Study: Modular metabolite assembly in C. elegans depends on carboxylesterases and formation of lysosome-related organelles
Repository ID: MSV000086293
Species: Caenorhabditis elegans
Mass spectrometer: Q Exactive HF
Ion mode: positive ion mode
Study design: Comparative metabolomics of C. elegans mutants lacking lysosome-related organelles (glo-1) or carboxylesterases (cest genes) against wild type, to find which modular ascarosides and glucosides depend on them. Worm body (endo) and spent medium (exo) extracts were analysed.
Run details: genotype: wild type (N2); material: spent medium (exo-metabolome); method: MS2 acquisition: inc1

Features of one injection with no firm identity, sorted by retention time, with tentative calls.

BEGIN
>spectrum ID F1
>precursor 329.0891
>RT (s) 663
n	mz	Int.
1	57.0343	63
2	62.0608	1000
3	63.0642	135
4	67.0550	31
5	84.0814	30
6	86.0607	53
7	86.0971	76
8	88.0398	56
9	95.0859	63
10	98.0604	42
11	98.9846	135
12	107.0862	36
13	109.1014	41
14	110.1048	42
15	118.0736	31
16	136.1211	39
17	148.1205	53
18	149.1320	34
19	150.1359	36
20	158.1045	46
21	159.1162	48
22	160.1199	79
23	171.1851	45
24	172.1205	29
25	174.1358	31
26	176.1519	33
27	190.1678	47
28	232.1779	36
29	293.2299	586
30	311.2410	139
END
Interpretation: Composition C18H14N2NaO3+; not identified further. This ion alone may not settle the call.

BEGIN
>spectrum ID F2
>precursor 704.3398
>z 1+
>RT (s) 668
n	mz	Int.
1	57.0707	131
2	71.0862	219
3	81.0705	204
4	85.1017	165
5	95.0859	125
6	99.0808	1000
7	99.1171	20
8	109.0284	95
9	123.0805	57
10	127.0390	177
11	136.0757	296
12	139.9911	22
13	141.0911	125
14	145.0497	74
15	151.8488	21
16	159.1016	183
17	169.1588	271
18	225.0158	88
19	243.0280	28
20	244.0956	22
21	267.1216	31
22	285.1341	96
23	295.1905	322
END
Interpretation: Tentatively CCCCCCCCCCC(=O)OC1C(Oc2ccc(C(O)CN)cc2)OC(COC(=O)CC(=O)CCCCC)C(O)C1OP(=O)(O)O or a related isomer (C33H54NO13P, [M+H]+).
Assigned peaks: 57.0707 = C4H9+ | 71.0862 = C5H11+ | 81.0705 = C6H9+ | 85.1017 = C6H13+ | 95.0859 = C7H11+ | 99.0808 = C6H11O+ | 109.0284 = C6H5O2+ | 123.0805 = C8H11O+ | 127.0390 = C6H7O3+ | 136.0757 = C8H10NO+ | 141.0911 = C8H13O2+ | 145.0497 = C6H9O4+ | 159.1016 = C8H15O3+ | 169.1588 = C11H21O+ | 225.0158 = C6H10O7P+ | 285.1341 = C14H21O6+ | 295.1905 = C17H27O4+
Ranked candidates for C33H54NO13P [M+H]+: CCCCCCCCCCC(=O)OC1C(Oc2ccc(C(O)CN)cc2)OC(COC(=O)CC(=O)CCCCC)C(O)C1OP(=O)(O)O (32%) | other (68%)

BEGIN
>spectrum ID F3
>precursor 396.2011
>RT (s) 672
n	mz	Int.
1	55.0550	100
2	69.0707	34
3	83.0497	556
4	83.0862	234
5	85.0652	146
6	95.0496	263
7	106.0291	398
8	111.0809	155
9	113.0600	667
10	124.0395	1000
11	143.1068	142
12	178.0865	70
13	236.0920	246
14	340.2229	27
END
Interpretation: Tentative composition C20H30NO7+.
Assigned peaks: 55.0550 = C4H7+ | 83.0497 = C5H7O+ | 83.0862 = C6H11+ | 85.0652 = C5H9O+ | 95.0496 = C6H7O+ | 111.0809 = C7H11O+ | 113.0600 = C6H9O2+ | 143.1068 = C8H15O2+ | 178.0865 = C10H12NO2+ | 236.0920 = C12H14NO4+ (loss of C8H16O3)

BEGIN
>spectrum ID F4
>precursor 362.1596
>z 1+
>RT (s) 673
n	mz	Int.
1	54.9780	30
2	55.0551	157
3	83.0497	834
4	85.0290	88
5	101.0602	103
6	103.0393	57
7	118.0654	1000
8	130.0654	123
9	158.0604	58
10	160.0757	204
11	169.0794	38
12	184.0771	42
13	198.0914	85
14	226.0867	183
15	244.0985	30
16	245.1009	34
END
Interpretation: [M+H]+ of C19H23NO6; best candidate, uncertain: CC=C(C)C(=O)OCC1OC(n2ccc3ccccc32)C(O)C(O)C1O. Likely class: Nucleoside and nucleotide analogues.
Assigned peaks: 55.0551 = C4H7+ | 83.0497 = C5H7O+ | 85.0290 = C4H5O2+ | 101.0602 = C5H9O2+ | 103.0393 = C4H7O3+ | 118.0654 = C8H8N+ | 130.0654 = C9H8N+ | 158.0604 = C10H8NO+ | 160.0757 = C10H10NO+ | 184.0771 = C12H10NO+ (loss of C7H14O5) | 198.0914 = C13H12NO+ (loss of C6H12O5) | 226.0867 = C14H12NO2+ (loss of C5H12O4)
Ranked candidates for C19H23NO6 [M+H]+: CC=C(C)C(=O)OCC1OC(n2ccc3ccccc32)C(O)C(O)C1O (67%) | other (33%)

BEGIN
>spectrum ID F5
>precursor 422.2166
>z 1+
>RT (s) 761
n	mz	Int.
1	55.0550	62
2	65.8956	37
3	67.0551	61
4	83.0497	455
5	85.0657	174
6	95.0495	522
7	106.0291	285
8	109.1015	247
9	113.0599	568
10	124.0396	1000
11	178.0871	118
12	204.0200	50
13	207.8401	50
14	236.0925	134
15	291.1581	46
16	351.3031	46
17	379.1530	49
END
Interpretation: Candidate ion formulas, none certain: C22H32NO7+ (score 0.67, explains 69%). If C22H32NO7+: fragment formulas: 236.0925 C12H14NO4+, 178.0871 C10H12NO2+, 113.0599 C6H9O2+, 109.1015 C8H13+, 95.0495 C6H7O+, 85.0657 C5H9O+, 83.0497 C5H7O+, 67.0551 C5H7+, 55.0550 C4H7+. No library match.

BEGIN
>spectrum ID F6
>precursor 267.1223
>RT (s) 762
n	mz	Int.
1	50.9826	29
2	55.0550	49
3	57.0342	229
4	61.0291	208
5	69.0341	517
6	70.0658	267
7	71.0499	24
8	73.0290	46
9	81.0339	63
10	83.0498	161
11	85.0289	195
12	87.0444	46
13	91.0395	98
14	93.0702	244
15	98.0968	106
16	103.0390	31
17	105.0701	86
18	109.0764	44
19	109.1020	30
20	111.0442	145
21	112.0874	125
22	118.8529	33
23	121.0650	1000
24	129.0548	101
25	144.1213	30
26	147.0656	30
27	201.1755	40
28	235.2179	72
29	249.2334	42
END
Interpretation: Mass differences fit C6H10O4 to 121.0650. Small ions: 129.0548 C6H9O3+, 121.0650 C8H9O+, 112.0874 C5H10N3+, 111.0442 C6H7O2+, 105.0701 C8H9+, 98.0968 C6H12N+, 93.0702 C7H9+, 91.0395 C3H7O3+, 85.0289 C4H5O2+, 83.0498 C5H7O+, 81.0339 C5H5O+, 70.0658 C4H8N+, 69.0341 C4H5O+, 61.0291 C2H5O2+, 57.0342 C3H5O+. Possible markers: 70.0658 (proline immonium). No formula scored well. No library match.

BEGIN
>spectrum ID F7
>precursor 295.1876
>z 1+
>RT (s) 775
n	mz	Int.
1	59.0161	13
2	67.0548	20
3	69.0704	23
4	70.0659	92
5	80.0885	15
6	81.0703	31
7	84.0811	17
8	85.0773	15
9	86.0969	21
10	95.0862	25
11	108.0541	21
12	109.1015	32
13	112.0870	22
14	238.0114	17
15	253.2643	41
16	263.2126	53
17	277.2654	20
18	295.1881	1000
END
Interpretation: Small ions: 112.0870 C5H10N3+, 109.1015 C8H13+, 95.0862 C7H11+, 86.0969 C5H12N+, 84.0811 C5H10N+, 81.0703 C6H9+, 70.0659 C4H8N+, 69.0704 C5H9+, 67.0548 C5H7+. Possible markers: 86.0969 (leucine or isoleucine immonium), 84.0811 (lysine or pipecolate immonium), 70.0659 (proline immonium). No formula scored well. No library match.

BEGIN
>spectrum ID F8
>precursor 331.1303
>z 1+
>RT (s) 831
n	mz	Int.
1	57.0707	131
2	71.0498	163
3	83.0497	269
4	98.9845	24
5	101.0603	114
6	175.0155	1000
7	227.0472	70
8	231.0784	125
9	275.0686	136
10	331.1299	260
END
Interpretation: Mass differences fit C4H8 to 275.0686. Candidate ion formulas, none certain: C15H24O6P+ (score 0.65, explains 79%); C20H20NaO3+ (score 0.26, explains 79%). The first would be C15H23O6P as [M+H]+. If C15H24O6P+: fragment formulas: 275.0686 C11H16O6P+, 231.0784 C10H16O4P+, 227.0472 C10H12O4P+, 175.0155 C6H8O4P+, 101.0603 C5H9O2+, 83.0497 C5H7O+, 71.0498 C4H7O+, 57.0707 C4H9+. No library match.

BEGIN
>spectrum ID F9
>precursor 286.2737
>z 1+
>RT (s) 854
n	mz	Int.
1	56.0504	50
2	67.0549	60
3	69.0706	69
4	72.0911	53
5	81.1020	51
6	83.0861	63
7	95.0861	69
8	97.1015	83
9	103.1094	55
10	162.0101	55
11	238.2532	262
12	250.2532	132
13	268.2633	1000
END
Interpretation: Likely formula C17H35NO2 ([M+H]+, ion C17H36NO2+). Likely class: Organooxygen compounds.
Assigned peaks: 56.0504 = C3H6N+ | 67.0549 = C5H7+ | 69.0706 = C5H9+ | 83.0861 = C6H11+ | 95.0861 = C7H11+ (loss of C10H25NO2) | 97.1015 = C7H13+ (loss of C10H23NO2) | 238.2532 = C16H32N+ (loss of CH4O2) | 250.2532 = C17H32N+ (loss of 2 H2O) | 268.2633 = C17H34NO+ (loss of H2O)

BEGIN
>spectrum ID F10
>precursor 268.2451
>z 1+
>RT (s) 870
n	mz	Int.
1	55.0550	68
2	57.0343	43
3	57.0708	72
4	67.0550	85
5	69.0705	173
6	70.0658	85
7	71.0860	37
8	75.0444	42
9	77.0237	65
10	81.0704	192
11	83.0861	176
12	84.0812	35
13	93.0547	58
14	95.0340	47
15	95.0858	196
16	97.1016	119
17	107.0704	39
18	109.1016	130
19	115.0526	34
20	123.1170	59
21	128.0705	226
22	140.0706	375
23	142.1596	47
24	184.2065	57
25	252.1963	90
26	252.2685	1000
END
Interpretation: Small ions: 55.0550 C4H7+. No formula scored well. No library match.

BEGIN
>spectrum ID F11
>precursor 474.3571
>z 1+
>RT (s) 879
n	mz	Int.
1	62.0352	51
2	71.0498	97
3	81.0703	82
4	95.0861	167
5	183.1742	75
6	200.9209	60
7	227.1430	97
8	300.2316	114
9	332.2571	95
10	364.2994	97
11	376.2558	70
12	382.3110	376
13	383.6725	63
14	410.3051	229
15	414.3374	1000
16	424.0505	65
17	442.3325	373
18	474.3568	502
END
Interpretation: Tentative composition C29H48NO4+. Likely class: Steroids and steroid derivatives.
Assigned peaks: 71.0498 = C4H7O+ | 81.0703 = C6H9+ | 95.0861 = C7H11+ | 183.1742 = C12H23O+ | 227.1430 = C16H19O+ | 364.2994 = C26H38N+ (loss of C3H10O4) | 382.3110 = C26H40NO+ (loss of C3H8O3) | 410.3051 = C27H40NO2+ (loss of C2H8O2) | 414.3374 = C27H44NO2+ (loss of C2H4O2) | 442.3325 = C28H44NO3+ (loss of CH4O) | 474.3568 = precursor

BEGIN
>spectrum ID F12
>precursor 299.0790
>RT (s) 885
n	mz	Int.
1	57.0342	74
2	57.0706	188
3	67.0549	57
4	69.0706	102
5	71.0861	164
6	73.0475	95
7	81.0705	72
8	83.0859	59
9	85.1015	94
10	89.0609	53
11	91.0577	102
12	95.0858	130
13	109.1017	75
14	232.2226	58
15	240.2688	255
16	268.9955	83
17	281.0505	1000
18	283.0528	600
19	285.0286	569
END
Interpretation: Small ions: 109.1017 C8H13+, 95.0858 C7H11+, 85.1015 C6H13+, 83.0859 C6H11+, 81.0705 C6H9+, 71.0861 C5H11+, 69.0706 C5H9+, 67.0549 C5H7+, 57.0706 C4H9+, 57.0342 C3H5O+. No formula scored well. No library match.

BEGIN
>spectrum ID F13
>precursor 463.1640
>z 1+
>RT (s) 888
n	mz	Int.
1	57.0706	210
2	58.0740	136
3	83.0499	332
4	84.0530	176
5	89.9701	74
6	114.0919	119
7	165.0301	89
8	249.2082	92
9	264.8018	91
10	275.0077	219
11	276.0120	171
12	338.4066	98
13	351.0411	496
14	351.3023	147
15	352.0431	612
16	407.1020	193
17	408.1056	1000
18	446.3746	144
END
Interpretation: Mass differences fit C4H8 to 407.1020. Small ions: 114.0919 C6H12NO+, 83.0499 C5H7O+. No formula scored well. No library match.

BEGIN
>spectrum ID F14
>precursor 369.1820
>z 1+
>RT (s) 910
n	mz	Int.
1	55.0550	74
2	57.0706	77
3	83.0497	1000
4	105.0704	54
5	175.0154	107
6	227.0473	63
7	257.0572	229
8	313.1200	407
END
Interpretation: Tentative composition C21H25N2O4+.
Assigned peaks: 55.0550 = C4H7+ | 57.0706 = C4H9+ | 83.0497 = C5H7O+ | 105.0704 = C8H9+ | 257.0572 = C13H9N2O4+ (loss of C8H16) | 313.1200 = C17H17N2O4+ (loss of C4H8)

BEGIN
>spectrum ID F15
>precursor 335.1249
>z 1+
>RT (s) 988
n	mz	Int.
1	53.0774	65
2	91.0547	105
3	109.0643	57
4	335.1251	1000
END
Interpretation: Tentative composition C19H20NaO4+.
Assigned peaks: 91.0547 = C7H7+ | 109.0643 = C7H9O+ | 335.1251 = precursor
Ranked candidates for C19H20O4 [M+Na]+: Benzyl butyl phthalate, CCCCOC(=O)c1ccccc1C(=O)OCc1ccccc1 (37%) | other (63%)

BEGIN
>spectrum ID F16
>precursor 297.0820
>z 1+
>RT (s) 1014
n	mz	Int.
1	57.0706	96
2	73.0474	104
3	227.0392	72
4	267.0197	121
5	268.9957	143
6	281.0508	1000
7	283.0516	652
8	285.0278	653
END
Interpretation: Probably not a sample metabolite as such: iron adduct ion, FeC10H25O4S+.
